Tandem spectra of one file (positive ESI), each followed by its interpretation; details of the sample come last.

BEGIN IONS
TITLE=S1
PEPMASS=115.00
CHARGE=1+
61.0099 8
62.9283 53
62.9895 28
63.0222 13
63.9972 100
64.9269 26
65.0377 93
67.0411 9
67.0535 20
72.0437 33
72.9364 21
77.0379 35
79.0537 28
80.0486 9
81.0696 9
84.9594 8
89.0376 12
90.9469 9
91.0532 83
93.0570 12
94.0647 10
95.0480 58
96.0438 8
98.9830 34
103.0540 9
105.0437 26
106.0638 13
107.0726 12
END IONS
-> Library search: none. No confident formula. RT 8.9 min.

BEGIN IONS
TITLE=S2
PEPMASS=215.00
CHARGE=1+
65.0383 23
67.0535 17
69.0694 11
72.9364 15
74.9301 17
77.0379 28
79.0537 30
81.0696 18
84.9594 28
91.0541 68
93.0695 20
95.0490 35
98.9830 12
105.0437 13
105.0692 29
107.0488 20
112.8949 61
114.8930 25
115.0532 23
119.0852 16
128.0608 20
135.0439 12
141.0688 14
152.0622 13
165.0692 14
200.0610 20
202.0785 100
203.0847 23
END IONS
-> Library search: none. No confident formula. Low-mass fragments fit 107.0488 C7H7O+, 95.0490 C6H7O+, 91.0541 C7H7+, 65.0383 C5H5+. Possible markers: 91.0541 (benzyl or tropylium). RT 8.9 min.

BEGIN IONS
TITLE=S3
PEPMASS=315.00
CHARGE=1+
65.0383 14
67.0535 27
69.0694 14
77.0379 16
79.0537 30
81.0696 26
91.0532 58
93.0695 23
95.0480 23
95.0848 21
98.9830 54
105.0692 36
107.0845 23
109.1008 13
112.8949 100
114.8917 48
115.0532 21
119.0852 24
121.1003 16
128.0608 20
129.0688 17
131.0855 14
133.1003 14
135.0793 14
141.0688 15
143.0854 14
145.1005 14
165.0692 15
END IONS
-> Reads as inorganic or metal-containing ion. A better scan would help confirm this. Estimated probability 0.78. RT 8.9 min.

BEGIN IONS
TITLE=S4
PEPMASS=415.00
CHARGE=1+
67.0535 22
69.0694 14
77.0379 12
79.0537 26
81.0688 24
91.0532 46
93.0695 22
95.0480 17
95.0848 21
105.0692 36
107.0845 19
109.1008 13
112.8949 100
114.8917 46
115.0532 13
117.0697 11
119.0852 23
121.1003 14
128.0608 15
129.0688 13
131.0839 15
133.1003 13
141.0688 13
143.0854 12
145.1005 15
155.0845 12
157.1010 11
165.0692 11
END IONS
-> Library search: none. No confident formula. Low-mass fragments fit 157.1010 C12H13+, 143.0854 C11H11+, 119.0852 C9H11+, 117.0697 C9H9+, 109.1008 C8H13+, 93.0695 C7H9+. RT 8.9 min.

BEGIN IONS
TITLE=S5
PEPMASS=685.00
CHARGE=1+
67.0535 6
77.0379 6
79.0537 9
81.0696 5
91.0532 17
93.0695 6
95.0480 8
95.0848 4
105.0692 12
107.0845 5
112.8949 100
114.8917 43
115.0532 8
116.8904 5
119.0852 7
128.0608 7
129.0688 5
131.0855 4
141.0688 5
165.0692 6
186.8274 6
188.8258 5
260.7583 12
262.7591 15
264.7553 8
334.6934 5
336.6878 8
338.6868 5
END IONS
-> Reads as inorganic or metal-containing ion. Estimated probability 0.80. RT 8.9 min.

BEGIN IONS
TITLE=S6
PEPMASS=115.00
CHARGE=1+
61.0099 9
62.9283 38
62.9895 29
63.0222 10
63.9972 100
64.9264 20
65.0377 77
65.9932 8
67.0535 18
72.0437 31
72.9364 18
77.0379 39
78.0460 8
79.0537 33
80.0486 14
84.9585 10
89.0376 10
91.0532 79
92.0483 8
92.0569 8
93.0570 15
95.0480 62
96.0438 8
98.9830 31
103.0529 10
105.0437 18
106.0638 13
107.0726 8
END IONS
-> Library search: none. No confident formula. RT 8.9 min.

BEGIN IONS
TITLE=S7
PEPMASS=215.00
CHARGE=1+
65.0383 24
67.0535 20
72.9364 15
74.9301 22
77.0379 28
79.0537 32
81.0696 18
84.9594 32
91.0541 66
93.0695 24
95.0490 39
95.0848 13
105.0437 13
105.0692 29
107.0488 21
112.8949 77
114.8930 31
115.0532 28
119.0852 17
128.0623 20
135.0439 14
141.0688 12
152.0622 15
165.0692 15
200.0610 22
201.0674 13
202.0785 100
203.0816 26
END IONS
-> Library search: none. No confident formula. Low-mass fragments fit 107.0488 C7H7O+, 95.0490 C6H7O+, 91.0541 C7H7+, 65.0383 C5H5+. Possible markers: 91.0541 (benzyl or tropylium). RT 8.9 min.

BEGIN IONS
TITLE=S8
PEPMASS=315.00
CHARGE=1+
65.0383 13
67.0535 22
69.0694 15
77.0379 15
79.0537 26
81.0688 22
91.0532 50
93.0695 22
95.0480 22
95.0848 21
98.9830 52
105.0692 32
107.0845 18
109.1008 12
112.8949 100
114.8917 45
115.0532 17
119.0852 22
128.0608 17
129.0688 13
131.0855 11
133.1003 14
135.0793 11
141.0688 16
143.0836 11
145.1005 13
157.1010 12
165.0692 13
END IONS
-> Reads as inorganic or metal-containing ion. A better scan would help confirm this. Estimated probability 0.78. RT 8.9 min.

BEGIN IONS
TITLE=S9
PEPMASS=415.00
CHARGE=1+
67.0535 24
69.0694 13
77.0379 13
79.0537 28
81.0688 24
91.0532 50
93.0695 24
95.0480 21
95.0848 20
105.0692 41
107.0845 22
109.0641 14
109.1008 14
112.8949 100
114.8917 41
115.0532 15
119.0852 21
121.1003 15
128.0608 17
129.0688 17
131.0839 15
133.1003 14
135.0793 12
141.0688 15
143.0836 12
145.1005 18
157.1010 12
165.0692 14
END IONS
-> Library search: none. No confident formula. Low-mass fragments fit 157.1010 C12H13+, 119.0852 C9H11+, 109.1008 C8H13+, 93.0695 C7H9+. RT 8.9 min.

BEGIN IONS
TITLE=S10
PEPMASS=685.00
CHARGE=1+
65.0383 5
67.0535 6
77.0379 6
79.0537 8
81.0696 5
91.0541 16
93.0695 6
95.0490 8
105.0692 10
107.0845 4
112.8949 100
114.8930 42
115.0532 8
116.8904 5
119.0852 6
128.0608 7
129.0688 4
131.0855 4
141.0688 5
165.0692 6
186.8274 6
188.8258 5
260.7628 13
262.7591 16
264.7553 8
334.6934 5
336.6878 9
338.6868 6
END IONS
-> Reads as inorganic or metal-containing ion. Estimated probability 0.80. RT 8.9 min.

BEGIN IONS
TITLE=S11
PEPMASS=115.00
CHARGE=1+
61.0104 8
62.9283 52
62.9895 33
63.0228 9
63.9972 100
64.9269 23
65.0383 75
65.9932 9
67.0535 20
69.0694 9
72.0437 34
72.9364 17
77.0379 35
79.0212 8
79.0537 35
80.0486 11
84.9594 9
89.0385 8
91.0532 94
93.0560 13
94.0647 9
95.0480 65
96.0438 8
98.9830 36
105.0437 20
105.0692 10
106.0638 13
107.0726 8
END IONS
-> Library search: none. No confident formula. RT 8.9 min.

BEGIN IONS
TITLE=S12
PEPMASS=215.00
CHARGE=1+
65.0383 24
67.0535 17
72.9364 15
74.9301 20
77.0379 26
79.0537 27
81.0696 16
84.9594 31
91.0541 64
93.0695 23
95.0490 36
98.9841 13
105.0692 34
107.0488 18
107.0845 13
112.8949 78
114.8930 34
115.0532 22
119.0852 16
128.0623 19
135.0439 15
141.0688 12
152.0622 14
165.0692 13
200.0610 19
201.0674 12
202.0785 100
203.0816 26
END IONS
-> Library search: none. No confident formula. Low-mass fragments fit 107.0488 C7H7O+, 95.0490 C6H7O+, 91.0541 C7H7+, 65.0383 C5H5+. Possible markers: 91.0541 (benzyl or tropylium). RT 8.9 min.

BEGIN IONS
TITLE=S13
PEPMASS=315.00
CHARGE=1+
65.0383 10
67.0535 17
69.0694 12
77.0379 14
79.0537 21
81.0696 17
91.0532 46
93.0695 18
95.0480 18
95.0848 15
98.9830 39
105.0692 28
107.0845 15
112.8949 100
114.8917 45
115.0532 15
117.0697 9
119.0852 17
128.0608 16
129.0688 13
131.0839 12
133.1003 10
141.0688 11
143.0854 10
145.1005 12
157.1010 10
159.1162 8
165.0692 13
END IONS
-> Reads as inorganic or metal-containing ion. A better scan would help confirm this. Estimated probability 0.78. RT 8.9 min.

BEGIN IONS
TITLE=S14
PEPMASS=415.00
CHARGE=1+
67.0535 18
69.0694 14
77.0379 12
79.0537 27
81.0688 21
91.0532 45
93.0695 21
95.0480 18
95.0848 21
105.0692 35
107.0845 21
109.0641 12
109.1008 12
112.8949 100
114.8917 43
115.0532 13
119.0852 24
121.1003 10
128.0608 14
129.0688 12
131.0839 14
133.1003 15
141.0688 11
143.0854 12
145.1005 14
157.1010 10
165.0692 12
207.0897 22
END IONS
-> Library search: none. No confident formula. Low-mass fragments fit 157.1010 C12H13+, 143.0854 C11H11+, 119.0852 C9H11+, 109.1008 C8H13+, 93.0695 C7H9+. RT 8.9 min.

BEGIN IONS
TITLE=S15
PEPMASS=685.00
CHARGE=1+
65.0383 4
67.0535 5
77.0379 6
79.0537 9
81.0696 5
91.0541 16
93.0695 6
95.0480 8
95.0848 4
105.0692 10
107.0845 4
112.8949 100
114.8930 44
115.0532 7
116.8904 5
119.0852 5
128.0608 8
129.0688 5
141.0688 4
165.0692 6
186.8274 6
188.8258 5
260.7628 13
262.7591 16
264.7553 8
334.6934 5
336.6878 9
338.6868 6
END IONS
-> Reads as inorganic or metal-containing ion. Estimated probability 0.80. RT 8.9 min.

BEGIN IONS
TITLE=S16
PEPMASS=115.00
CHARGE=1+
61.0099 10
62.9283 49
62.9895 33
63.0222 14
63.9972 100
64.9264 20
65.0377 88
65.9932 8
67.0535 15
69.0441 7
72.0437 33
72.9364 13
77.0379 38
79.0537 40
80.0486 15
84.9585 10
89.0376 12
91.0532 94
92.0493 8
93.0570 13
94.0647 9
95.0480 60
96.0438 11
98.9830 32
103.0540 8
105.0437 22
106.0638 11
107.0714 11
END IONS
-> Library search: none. No confident formula. RT 8.9 min.

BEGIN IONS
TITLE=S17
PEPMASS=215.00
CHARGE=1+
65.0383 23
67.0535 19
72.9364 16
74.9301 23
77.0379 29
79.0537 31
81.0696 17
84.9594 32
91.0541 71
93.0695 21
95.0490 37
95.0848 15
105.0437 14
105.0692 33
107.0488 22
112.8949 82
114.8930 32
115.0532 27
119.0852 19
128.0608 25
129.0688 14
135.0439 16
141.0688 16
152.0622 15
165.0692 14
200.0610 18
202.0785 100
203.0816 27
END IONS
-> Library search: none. No confident formula. Low-mass fragments fit 107.0488 C7H7O+, 95.0490 C6H7O+, 91.0541 C7H7+, 65.0383 C5H5+. Possible markers: 91.0541 (benzyl or tropylium). RT 8.9 min.

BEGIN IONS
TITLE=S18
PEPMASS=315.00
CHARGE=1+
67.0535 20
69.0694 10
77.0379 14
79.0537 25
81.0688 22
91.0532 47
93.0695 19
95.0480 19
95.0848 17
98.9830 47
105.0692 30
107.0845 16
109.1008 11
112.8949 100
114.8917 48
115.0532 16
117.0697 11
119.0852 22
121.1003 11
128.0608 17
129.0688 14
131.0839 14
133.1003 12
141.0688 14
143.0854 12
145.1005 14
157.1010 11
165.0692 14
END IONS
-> Reads as inorganic or metal-containing ion. A better scan would help confirm this. Estimated probability 0.78. RT 8.9 min.

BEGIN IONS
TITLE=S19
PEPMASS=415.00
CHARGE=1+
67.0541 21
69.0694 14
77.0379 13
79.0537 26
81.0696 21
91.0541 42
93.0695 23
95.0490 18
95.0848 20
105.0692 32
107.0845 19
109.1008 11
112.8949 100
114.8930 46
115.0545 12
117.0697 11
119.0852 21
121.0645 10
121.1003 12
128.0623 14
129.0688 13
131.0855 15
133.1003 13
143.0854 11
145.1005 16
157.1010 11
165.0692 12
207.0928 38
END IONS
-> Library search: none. No confident formula. Low-mass fragments fit 157.1010 C12H13+, 143.0854 C11H11+, 131.0855 C10H11+, 121.0645 C8H9O+, 119.0852 C9H11+, 117.0697 C9H9+, 115.0545 C9H7+, 109.1008 C8H13+, 95.0490 C6H7O+, 93.0695 C7H9+, 91.0541 C7H7+, 81.0696 C6H9+, 67.0541 C5H7+. Possible markers: 91.0541 (benzyl or tropylium). RT 8.9 min.

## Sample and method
Source given for the study: Water
Method: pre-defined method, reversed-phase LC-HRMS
Material: river water passive sampler extract
MassIVE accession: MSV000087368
